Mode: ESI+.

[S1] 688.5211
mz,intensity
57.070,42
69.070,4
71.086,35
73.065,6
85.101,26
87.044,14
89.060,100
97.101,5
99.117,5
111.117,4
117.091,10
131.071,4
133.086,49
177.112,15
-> [M+NH4]+ of C34H70O12; a weak lead is CCCCCCCCCCCCOCCOCCOCCOCCOCCOCCOCCOCCOCCOCCOCCO or something close to it. RT = 5.6 min.
Ranked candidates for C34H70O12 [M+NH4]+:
  CCCCCCCCCCCCOCCOCCOCCOCCOCCOCCOCCOCCOCCOCCOCCO (57%)
  other (43%)
Fragment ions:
  57.070 C4H9+
  69.070 C5H9+
  71.086 C5H11+
  73.065 C4H9O+
  85.101 C6H13+
  87.044 C4H7O2+
  89.060 C4H9O2+
  97.101 C7H13+
  99.117 C7H15+
  117.091 C6H13O2+
  133.086 C6H13O3+
  177.112 C8H17O4+

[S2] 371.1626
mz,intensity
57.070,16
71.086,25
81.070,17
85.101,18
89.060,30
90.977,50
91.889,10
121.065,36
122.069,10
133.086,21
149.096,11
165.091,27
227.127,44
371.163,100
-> By mass alone: 149.096 C10H13O+, 133.086 C6H13O3+, 121.065 C8H9O+, 89.060 C4H9O2+, 85.101 C6H13+, 81.070 C6H9+, 71.086 C5H11+, 57.070 C4H9+. Formula: undetermined. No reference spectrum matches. RT = 5.9 min

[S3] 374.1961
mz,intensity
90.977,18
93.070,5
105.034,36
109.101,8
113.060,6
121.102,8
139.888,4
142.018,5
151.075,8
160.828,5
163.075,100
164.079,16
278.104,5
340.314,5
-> C21H28NO5+; most likely C21H24O5 as [M+NH4]+. No structure assigned. RT = 5.7 min.
Ranked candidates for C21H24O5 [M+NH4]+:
  CC(COC(C)C(C)OC(=O)c1ccccc1)OC(=O)c1ccccc1 (in silico) (16%)
  other (84%)
Fragment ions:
  93.070 C7H9+
  105.034 C7H5O+
  109.101 C8H13+
  113.060 C6H9O2+
  121.102 C9H13+
  151.075 C9H11O2+
  163.075 C10H11O2+

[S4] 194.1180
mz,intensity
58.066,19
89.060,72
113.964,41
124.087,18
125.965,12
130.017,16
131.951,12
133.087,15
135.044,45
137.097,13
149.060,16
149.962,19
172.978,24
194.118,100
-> C11H16NO2+; most likely C11H15NO2 as [M+H]+. No structure assigned. A better scan would help confirm this. RT = 5.8 min.
Fragment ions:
  58.066 C3H8N+
  135.044 C8H7O2+ loss of C3H9N
  137.097 C9H13O+ loss of C2H3NO
  149.060 C9H9O2+ loss of C2H7N
  194.118 precursor

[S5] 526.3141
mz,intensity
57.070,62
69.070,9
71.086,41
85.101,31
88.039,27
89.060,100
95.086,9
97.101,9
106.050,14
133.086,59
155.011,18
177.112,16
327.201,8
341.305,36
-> Likely the lipid LPS 18:0 (C24H48NO9P, [M+H]+). RT = 5.9 min.
Fragment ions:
  57.070 C4H9+
  69.070 C5H9+
  71.086 C5H11+
  85.101 C6H13+
  88.039 C3H6NO2+
  89.060 C4H9O2+
  95.086 C7H11+
  97.101 C7H13+
  106.050 C3H8NO3+
  133.086 C6H13O3+
  155.011 C3H8O5P+
  177.112 C8H17O4+
  341.305 C21H41O3+

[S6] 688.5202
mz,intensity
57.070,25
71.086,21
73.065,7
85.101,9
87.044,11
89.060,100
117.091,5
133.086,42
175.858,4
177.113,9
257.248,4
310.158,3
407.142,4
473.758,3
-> [M+NH4]+ of C34H70O12; a weak lead is CCCCCCCCCCCCOCCOCCOCCOCCOCCOCCOCCOCCOCCOCCOCCO or something close to it. RT = 6.0 min.
Ranked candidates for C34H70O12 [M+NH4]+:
  CCCCCCCCCCCCOCCOCCOCCOCCOCCOCCOCCOCCOCCOCCOCCO (56%)
  other (44%)
Fragment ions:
  57.070 C4H9+
  71.086 C5H11+
  73.065 C4H9O+
  85.101 C6H13+
  87.044 C4H7O2+
  89.060 C4H9O2+
  117.091 C6H13O2+
  133.086 C6H13O3+
  177.113 C8H17O4+

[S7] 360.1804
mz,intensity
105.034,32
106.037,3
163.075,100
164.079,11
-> Tentatively Di(propylene glycol) dibenzoate, CC(COCC(C)OC(=O)c1ccccc1)OC(=O)c1ccccc1 (C20H22O5, [M+NH4]+). Class: Benzene and substituted derivatives. RT = 5.6 min.
Ranked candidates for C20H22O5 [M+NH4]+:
  Di(propylene glycol) dibenzoate, CC(COCC(C)OC(=O)c1ccccc1)OC(=O)c1ccccc1 (63%)
  2-(2-benzoyloxypropoxy)propyl benzoate, CC(COC(=O)c1ccccc1)OCC(C)OC(=O)c1ccccc1 (14%)
  2-(1-benzoyloxypropan-2-yloxy)propyl benzoate, CC(COC(=O)c1ccccc1)OC(C)COC(=O)c1ccccc1 (6%)
  3-(3-benzoyloxypropoxy)propyl benzoate, O=C(OCCCOCCCOC(=O)c1ccccc1)c1ccccc1 (4%)
  other (13%)
Fragment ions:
  105.034 C7H5O+
  163.075 C10H11O2+

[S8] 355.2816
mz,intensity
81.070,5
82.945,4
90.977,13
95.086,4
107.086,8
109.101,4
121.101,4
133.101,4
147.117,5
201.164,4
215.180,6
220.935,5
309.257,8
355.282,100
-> The ion is C19H40NaO4+. This ion alone may not settle the call. RT = 6.0 min

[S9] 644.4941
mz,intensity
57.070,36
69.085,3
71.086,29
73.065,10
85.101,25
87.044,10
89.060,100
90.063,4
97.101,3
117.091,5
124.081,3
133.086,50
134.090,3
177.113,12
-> [M+NH4]+ of C32H66O11; a weak lead is CCCCCCCCCCCCOCCOCCOCCOCCOCCOCCOCCOCCOCCOCCO or something close to it. RT = 5.8 min.
Ranked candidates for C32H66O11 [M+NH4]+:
  CCCCCCCCCCCCOCCOCCOCCOCCOCCOCCOCCOCCOCCOCCO (53%)
  other (47%)
Fragment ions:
  57.070 C4H9+
  71.086 C5H11+
  73.065 C4H9O+
  85.101 C6H13+
  87.044 C4H7O2+
  89.060 C4H9O2+
  117.091 C6H13O2+
  133.086 C6H13O3+
  177.113 C8H17O4+

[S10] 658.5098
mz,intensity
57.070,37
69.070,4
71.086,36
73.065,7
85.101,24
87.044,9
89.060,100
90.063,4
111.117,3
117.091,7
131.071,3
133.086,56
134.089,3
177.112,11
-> [M+NH4]+ of C33H68O11; a weak lead is C13-Alcohol-10-ethoxylate, CCCCCCCCCCCCCOCCOCCOCCOCCOCCOCCOCCOCCOCCOCCO or something close to it. RT = 6.0 min.
Ranked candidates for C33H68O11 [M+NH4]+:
  C13-Alcohol-10-ethoxylate, CCCCCCCCCCCCCOCCOCCOCCOCCOCCOCCOCCOCCOCCOCCO (38%)
  CC(C)CCCCCCCCCCOCCOCCOCCOCCOCCOCCOCCOCCOCCOCCO (4%)
  other (58%)
Fragment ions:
  57.070 C4H9+
  69.070 C5H9+
  71.086 C5H11+
  73.065 C4H9O+
  85.101 C6H13+
  87.044 C4H7O2+
  89.060 C4H9O2+
  117.091 C6H13O2+
  133.086 C6H13O3+
  177.112 C8H17O4+

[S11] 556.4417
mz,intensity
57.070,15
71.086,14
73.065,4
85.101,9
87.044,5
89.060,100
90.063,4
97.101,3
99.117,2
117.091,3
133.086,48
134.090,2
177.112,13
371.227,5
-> Likely Octaethylene glycol monododecyl ether, CCCCCCCCCCCCOCCOCCOCCOCCOCCOCCOCCOCCO or a close isomer (C28H58O9, [M+NH4]+). Class: Organooxygen compounds. RT = 6.0 min.
Ranked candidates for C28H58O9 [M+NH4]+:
  Octaethylene glycol monododecyl ether, CCCCCCCCCCCCOCCOCCOCCOCCOCCOCCOCCOCCO (74%)
  other (26%)
Fragment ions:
  57.070 C4H9+
  71.086 C5H11+
  73.065 C4H9O+
  85.101 C6H13+
  87.044 C4H7O2+
  89.060 C4H9O2+
  133.086 C6H13O3+
  177.112 C8H17O4+
  371.227 C16H35O9+

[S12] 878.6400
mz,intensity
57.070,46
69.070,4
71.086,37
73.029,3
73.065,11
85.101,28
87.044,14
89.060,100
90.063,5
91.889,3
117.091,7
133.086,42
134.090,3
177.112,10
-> [M+NH4]+ of C43H88O16; a weak lead is CCCCCCCCCCCCCOCCOCCOCCOCCOCCOCCOCCOCCOCCOCCOCCOCCOCCOCCOCCO or something close to it. Class: Organooxygen compounds. RT = 5.9 min.
Ranked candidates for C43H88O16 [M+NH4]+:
  CCCCCCCCCCCCCOCCOCCOCCOCCOCCOCCOCCOCCOCCOCCOCCOCCOCCOCCOCCO (28%)
  CC(C)CCCCCCCCCCOCCOCCOCCOCCOCCOCCOCCOCCOCCOCCOCCOCCOCCOCCOCCO (7%)
  other (65%)
Fragment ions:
  57.070 C4H9+
  71.086 C5H11+
  73.065 C4H9O+
  85.101 C6H13+
  87.044 C4H7O2+
  89.060 C4H9O2+
  117.091 C6H13O2+
  133.086 C6H13O3+
  177.112 C8H17O4+

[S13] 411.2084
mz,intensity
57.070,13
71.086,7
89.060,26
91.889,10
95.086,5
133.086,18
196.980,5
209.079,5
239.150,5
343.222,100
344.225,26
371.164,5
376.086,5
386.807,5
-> By mass alone: 133.086 C6H13O3+, 95.086 C7H11+, 89.060 C4H9O2+, 71.086 C5H11+, 57.070 C4H9+. Formula: undetermined. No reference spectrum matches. RT = 5.7 min

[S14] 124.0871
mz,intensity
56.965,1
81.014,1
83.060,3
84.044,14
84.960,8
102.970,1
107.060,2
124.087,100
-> Tentative composition C6H10N3+. RT = 5.8 min

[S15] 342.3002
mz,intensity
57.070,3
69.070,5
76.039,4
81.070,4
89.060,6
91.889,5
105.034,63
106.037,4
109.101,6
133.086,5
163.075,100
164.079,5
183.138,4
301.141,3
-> Tentative composition C20H40NO3+. RT = 5.9 min

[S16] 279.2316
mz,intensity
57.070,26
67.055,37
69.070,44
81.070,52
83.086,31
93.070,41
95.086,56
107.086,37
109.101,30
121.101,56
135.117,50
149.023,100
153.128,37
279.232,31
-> The ion is C18H31O2+. RT = 5.9 min.
Fragment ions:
  57.070 C4H9+
  67.055 C5H7+
  69.070 C5H9+
  81.070 C6H9+
  83.086 C6H11+
  93.070 C7H9+
  95.086 C7H11+
  107.086 C8H11+
  109.101 C8H13+
  121.101 C9H13+
  135.117 C10H15+
  153.128 C10H17O+
  279.232 precursor

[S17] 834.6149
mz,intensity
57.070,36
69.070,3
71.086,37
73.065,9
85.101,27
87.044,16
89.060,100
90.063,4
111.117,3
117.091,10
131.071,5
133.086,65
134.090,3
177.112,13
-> C41H88NO15+; most likely C41H84O15 as [M+NH4]+. No structure assigned. RT = 5.8 min.
Ranked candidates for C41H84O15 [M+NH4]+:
  CCCCCCCCCCCCCOCCOCCOCCOCCOCCOCCOCCOCCOCCOCCOCCOCCOCCOCCO (28%)
  CC(C)CCCCCCCCCCOCCOCCOCCOCCOCCOCCOCCOCCOCCOCCOCCOCCOCCOCCO (6%)
  other (66%)
Fragment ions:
  57.070 C4H9+
  71.086 C5H11+
  73.065 C4H9O+
  85.101 C6H13+
  87.044 C4H7O2+
  89.060 C4H9O2+
  117.091 C6H13O2+
  131.071 C6H11O3+
  133.086 C6H13O3+
  177.112 C8H17O4+

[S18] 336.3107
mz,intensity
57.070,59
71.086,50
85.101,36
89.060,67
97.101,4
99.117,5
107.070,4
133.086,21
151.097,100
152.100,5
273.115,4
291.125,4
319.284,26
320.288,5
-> Likely Triethylene Glycol Monododecyl Ether, CCCCCCCCCCCCOCCOCCOCCO or a close isomer (C18H38O4, [M+NH4]+). RT = 5.8 min.
Ranked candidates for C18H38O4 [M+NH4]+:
  Triethylene Glycol Monododecyl Ether, CCCCCCCCCCCCOCCOCCOCCO (78%)
  2-[2-[2-(10-methylundecoxy)ethoxy]ethoxy]ethanol, CC(C)CCCCCCCCCOCCOCCOCCO (3%)
  other (19%)
Fragment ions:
  57.070 C4H9+
  71.086 C5H11+
  85.101 C6H13+
  99.117 C7H15+
  107.070 C4H11O3+
  151.097 C6H15O4+
  319.284 C18H39O4+ loss of NH3

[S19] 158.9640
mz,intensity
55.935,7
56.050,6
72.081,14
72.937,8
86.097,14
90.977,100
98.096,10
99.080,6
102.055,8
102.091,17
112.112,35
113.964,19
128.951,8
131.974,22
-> Reads as inorganic or metal-containing ion. A better scan would help confirm this. RT = 5.8 min

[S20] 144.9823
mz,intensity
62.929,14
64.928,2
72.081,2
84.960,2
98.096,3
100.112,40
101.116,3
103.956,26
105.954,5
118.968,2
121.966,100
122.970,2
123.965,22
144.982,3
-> Reads as inorganic or metal-containing ion. RT = 5.9 min

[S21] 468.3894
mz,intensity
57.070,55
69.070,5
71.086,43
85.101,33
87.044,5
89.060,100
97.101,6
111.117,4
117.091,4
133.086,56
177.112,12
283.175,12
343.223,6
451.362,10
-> [M+NH4]+ of C24H50O7; a weak lead is Hexaethylene glycol monododecyl ether, CCCCCCCCCCCCOCCOCCOCCOCCOCCOCCO or something close to it. RT = 5.7 min.
Ranked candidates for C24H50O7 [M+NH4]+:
  Hexaethylene glycol monododecyl ether, CCCCCCCCCCCCOCCOCCOCCOCCOCCOCCO (56%)
  other (44%)
Fragment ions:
  57.070 C4H9+
  69.070 C5H9+
  71.086 C5H11+
  85.101 C6H13+
  87.044 C4H7O2+
  97.101 C7H13+
  111.117 C8H15+
  117.091 C6H13O2+
  283.175 C12H27O7+

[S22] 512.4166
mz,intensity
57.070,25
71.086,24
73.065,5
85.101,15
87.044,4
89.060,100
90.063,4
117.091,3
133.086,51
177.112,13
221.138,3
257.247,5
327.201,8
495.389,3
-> [M+NH4]+ of C26H54O8; a weak lead is Dodecylheptaglycol, CCCCCCCCCCCCOCCOCCOCCOCCOCCOCCOCCO or something close to it. Class: Organooxygen compounds. RT = 6.0 min.
Ranked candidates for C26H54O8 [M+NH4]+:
  Dodecylheptaglycol, CCCCCCCCCCCCOCCOCCOCCOCCOCCOCCOCCO (54%)
  other (46%)
Fragment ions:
  57.070 C4H9+
  71.086 C5H11+
  73.065 C4H9O+
  85.101 C6H13+
  87.044 C4H7O2+
  89.060 C4H9O2+
  133.086 C6H13O3+
  177.112 C8H17O4+
  257.247 C16H33O2+
  327.201 C14H31O8+

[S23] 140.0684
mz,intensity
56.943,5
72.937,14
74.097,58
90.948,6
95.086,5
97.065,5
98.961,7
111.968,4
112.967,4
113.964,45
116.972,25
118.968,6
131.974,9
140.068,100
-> Formula: undetermined. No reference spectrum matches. RT = 6.0 min

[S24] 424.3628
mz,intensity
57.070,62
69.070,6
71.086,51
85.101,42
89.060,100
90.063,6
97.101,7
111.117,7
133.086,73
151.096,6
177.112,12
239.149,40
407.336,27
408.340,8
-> [M+NH4]+ of C22H46O6; a weak lead is Laureth-5, CCCCCCCCCCCCOCCOCCOCCOCCOCCO or something close to it. Class: Organooxygen compounds. RT = 5.7 min.
Ranked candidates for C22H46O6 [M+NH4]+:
  Laureth-5, CCCCCCCCCCCCOCCOCCOCCOCCOCCO (68%)
  CCCCCC(C)CCCCCOCCOCCOCCOCCOCCO (7%)
  CCCCCCCCC(C)CCOCCOCCOCCOCCOCCO (6%)
  CCCCCCC(C)CCCCOCCOCCOCCOCCOCCO (3%)
  other (16%)
Fragment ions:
  57.070 C4H9+
  69.070 C5H9+
  71.086 C5H11+
  85.101 C6H13+
  97.101 C7H13+
  111.117 C8H15+
  151.096 C6H15O4+
  239.149 C10H23O6+
  407.336 C22H47O6+ loss of NH3

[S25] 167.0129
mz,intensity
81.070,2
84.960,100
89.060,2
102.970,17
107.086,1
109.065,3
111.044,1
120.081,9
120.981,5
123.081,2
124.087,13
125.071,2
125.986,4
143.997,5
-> Reads as calcium adduct ion (CaC5H7N2O2+). RT = 5.7 min

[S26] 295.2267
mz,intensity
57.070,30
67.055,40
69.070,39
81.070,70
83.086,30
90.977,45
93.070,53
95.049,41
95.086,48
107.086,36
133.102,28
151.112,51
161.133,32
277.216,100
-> C18H31O3+; most likely C18H30O3 as [M+H]+. No structure assigned. RT = 5.7 min.
Fragment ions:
  57.070 C4H9+
  67.055 C5H7+
  69.070 C5H9+
  81.070 C6H9+
  83.086 C6H11+
  93.070 C7H9+
  95.049 C6H7O+
  95.086 C7H11+
  107.086 C8H11+
  133.102 C10H13+
  151.112 C10H15O+
  161.133 C12H17+
  277.216 C18H29O2+ loss of H2O

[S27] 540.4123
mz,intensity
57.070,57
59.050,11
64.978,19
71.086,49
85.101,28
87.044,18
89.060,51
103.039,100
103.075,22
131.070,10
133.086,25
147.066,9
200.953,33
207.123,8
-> [M+NH4]+ of C27H54O9; a weak lead is CCCCCCCCCCCCCOCCOCCOCCOCCOCCOCCOCC(=O)O or something close to it. RT = 6.0 min.
Ranked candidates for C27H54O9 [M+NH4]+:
  CCCCCCCCCCCCCOCCOCCOCCOCCOCCOCCOCC(=O)O (64%)
  other (36%)
Fragment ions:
  57.070 C4H9+
  59.050 C3H7O+
  71.086 C5H11+
  85.101 C6H13+
  87.044 C4H7O2+
  89.060 C4H9O2+
  103.039 C4H7O3+
  103.075 C5H11O2+
  131.070 C6H11O3+
  133.086 C6H13O3+
  147.066 C6H11O4+
  207.123 C9H19O5+

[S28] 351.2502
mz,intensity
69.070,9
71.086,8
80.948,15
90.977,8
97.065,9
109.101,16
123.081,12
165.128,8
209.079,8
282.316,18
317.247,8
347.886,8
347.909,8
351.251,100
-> Tentative composition C19H36NaO4+. A better scan would help confirm this. RT = 5.8 min.
Fragment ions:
  69.070 C5H9+
  71.086 C5H11+
  97.065 C6H9O+
  109.101 C8H13+
  123.081 C8H11O+
  165.128 C11H17O+
  209.079 C9H14NaO4+
  351.251 precursor

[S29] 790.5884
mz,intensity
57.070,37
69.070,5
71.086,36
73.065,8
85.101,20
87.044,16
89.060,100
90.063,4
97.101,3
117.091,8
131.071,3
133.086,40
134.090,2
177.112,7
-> C39H84NO14+; most likely C39H80O14 as [M+NH4]+. No structure assigned. RT = 6.0 min.
Ranked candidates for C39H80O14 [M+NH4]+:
  CCCCCCCCCCCCCOCCOCCOCCOCCOCCOCCOCCOCCOCCOCCOCCOCCOCCO (26%)
  CC(C)CCCCCCCCCCOCCOCCOCCOCCOCCOCCOCCOCCOCCOCCOCCOCCOCCO (5%)
  other (69%)
Fragment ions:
  57.070 C4H9+
  69.070 C5H9+
  71.086 C5H11+
  73.065 C4H9O+
  85.101 C6H13+
  87.044 C4H7O2+
  89.060 C4H9O2+
  117.091 C6H13O2+
  133.086 C6H13O3+
  177.112 C8H17O4+
